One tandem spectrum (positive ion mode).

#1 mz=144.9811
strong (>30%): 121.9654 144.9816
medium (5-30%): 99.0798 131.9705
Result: Tentative composition C2H7ClO3P+. This scan alone may not settle the call. RT 5.9 min.

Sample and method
Acquired on: maXis
Sample: run type: blank
Title: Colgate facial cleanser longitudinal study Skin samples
